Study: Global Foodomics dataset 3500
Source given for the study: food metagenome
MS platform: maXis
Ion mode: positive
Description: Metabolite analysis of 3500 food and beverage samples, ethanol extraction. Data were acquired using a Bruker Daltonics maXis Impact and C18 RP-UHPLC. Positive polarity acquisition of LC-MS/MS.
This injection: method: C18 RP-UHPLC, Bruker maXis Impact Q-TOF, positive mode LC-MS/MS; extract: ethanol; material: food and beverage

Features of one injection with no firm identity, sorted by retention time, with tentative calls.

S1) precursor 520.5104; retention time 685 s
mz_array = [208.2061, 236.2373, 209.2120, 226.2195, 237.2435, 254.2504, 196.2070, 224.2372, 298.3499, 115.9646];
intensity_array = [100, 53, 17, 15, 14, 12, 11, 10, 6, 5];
ann = ["C14H26N+", "C16H30N+", "", "", "", "C16H32NO+", "C13H26N+", "C15H30N+", "C20H44N+", ""]
ID: Likely the lipid Cer 34:1;O2 (C34H67NO3, [M+H-H2O]+).

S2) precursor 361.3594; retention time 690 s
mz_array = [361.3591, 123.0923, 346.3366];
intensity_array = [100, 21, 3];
ann = ["precursor", "C7H11N2+", "C23H42N2+•"]
ID: Ion C24H45N2+, likely [M]+ of C24H45N2; structure open. This scan alone may not settle the call.
Structure candidates for C24H45N2 [M]+, most likely first: CCCCCCCCCCCCCCCCC[n+]1ccc(N(C)C)cc1 (in silico) (16%); other (84%)

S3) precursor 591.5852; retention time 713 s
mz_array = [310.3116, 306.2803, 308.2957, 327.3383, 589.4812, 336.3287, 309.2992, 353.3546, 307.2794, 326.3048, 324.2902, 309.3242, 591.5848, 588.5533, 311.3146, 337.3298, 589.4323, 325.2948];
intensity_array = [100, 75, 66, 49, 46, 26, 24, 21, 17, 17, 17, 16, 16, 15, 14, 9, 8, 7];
ann = ["C20H40NO+", "C20H36NO+", "C20H38NO+", "C20H43N2O+", "", "C22H42NO+", "", "C22H45N2O+", "", "", "C20H38NO2+", "", "precursor", "", "", "", "", ""]
ID: Ion C38H75N2O2+, likely [M+H]+ of C38H74N2O2; structure open.
Structure candidates for C38H74N2O2 [M+H]+, most likely first: N-[2-[[(Z)-octadec-9-enoyl]amino]ethyl]octadecanamide, CCCCCCCCC=CCCCCCCCC(=O)NCCNC(=O)CCCCCCCCCCCCCCCCC (30%); CCCCCCCCC=CCCCCCCCC(=O)NCCCCNC(=O)CCCCCCCCCCCCCCC (in silico) (6%); other (64%)

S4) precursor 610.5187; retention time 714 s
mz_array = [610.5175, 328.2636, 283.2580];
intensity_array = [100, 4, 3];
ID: Ion C38H69NNaO3+, likely [M+Na]+ of C38H69NO3; structure open. Another ion of the same compound would help confirm this.

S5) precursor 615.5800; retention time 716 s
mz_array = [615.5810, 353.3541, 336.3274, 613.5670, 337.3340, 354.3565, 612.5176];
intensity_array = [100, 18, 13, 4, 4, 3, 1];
ann = ["precursor", "C22H45N2O+", "", "", "", "", ""]
ID: Ion formula probably C38H76N2NaO2+. This scan alone may not settle the call.
Structure candidates for C38H76N2O2 [M+Na]+, most likely first: CCCCCCCCCCCCCCCCCC(=O)NCCNC(=O)CCCCCCCCCCCCCCCCC (22%); other (78%)

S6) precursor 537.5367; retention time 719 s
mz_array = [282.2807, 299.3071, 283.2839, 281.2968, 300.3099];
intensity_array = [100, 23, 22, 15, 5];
ann = ["C18H36NO+", "C18H39N2O+", "", "C18H37N2+", ""]
ID: [M+H]+ of C34H68N2O2; a weak lead is N-[2-(hexadecanoylamino)ethyl]hexadecanamide, CCCCCCCCCCCCCCCC(=O)NCCNC(=O)CCCCCCCCCCCCCCC or something close to it. Class: Fatty Acyls.
Structure candidates for C34H68N2O2 [M+H]+, most likely first: N-[2-(hexadecanoylamino)ethyl]hexadecanamide, CCCCCCCCCCCCCCCC(=O)NCCNC(=O)CCCCCCCCCCCCCCC (68%); other (32%)

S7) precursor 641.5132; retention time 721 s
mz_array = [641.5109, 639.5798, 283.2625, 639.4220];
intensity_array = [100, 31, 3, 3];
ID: Ion formula probably C39H70NaO5+. This scan alone may not settle the call.

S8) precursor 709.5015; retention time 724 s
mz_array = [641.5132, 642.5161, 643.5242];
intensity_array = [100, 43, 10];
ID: Candidate ion formulas, none certain: C41H74O5PS+ (score 0.13, explains 93%).

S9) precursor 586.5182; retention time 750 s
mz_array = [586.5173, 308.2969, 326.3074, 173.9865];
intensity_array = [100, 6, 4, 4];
ann = ["precursor", "C20H38NO+", "C20H40NO2+", ""]
ID: Ion C36H69NNaO3+, likely [M+Na]+ of C36H69NO3; structure open. Another ion of the same compound would help confirm this.

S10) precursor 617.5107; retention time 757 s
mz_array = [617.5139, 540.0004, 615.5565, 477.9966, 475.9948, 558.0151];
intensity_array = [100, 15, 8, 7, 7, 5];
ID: Reads as inorganic or metal-containing ion. This scan alone may not settle the call.

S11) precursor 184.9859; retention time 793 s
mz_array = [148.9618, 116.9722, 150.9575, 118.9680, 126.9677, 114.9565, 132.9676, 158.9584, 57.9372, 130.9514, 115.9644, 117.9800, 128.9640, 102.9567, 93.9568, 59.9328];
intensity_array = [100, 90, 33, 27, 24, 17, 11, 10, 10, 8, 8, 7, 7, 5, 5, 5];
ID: Reads as inorganic or metal-containing ion.
